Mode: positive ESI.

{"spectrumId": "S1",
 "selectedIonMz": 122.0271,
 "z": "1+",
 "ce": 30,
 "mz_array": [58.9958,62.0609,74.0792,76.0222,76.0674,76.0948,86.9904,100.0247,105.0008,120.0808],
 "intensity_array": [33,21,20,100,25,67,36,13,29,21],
 "annotation": ["C2H3S+ loss of CH5NO2","C2H8NO+ loss of COS","","C2H6NS+ loss of CH2O2","","","C3H3OS+ loss of H2O + NH3","","C3H5O2S+ loss of NH3",""]}
Call: Tentatively Cysteine, NC(CS)C(=O)O or a related isomer (C3H7NO2S, [M+H]+). The spectrum may be mixed. Retention 879 s.
Ranked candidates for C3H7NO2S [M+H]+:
  0.15 Cysteine, NC(CS)C(=O)O
  0.85 not listed

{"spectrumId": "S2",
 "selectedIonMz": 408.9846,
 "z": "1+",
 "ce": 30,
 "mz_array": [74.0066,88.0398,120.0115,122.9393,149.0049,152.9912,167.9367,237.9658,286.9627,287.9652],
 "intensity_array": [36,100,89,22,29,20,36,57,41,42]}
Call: Reads as inorganic or metal-containing ion. Retention 879 s.

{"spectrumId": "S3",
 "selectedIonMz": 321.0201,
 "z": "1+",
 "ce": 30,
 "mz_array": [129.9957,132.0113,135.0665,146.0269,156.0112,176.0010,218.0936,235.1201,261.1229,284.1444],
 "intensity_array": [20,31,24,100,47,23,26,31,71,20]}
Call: No confident formula. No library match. Retention 880 s.

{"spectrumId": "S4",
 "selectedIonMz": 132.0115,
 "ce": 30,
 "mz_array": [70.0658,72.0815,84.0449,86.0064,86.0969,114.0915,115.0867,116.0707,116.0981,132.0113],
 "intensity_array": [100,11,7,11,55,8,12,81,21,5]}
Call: Best ion formula, uncertain: C4H6NO2S+. This spectrum alone may not be enough to confirm it. Much of the strong signal is not assigned to this ion. The spectrum may be mixed. Retention 881 s.

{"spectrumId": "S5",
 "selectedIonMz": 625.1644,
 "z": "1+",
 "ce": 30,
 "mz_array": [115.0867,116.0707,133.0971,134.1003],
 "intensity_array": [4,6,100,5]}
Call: Small ions: 133.0971 C5H13N2O2+, 116.0707 C5H10NO2+. No confident formula. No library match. Retention 888 s.

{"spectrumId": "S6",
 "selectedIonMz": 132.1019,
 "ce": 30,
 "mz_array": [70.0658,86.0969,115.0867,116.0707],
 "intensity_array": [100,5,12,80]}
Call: Small ions: 116.0707 C5H10NO2+, 86.0969 C5H12N+, 70.0658 C4H8N+. No confident formula. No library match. Retention 890 s.

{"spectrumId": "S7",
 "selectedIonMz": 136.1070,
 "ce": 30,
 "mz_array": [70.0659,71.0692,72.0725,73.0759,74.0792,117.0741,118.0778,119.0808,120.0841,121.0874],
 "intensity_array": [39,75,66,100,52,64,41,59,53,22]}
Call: Losses from the precursor: NH3 to 119.0808. Small ions: 73.0759 C3H9N2+. No confident formula. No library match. Retention 891 s.

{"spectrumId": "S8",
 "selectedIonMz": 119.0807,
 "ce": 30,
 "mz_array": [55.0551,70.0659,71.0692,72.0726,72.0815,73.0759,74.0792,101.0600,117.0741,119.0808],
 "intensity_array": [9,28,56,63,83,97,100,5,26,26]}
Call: Losses from the precursor: CH2O2 to 73.0759. Small ions: 73.0759 C3H9N2+, 72.0815 C4H10N+. No confident formula. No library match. Retention 891 s.

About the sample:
Source: Mus musculus gut microbiota
Instrument: Thermo Q Exactive Orbitrap
Material: culture medium of fecal microbiota
Time: 24 h
Method: HILIC positive mode
Treatment: 13C-inulin
Dose: 4 g/L
Run details: matrix: Media
Data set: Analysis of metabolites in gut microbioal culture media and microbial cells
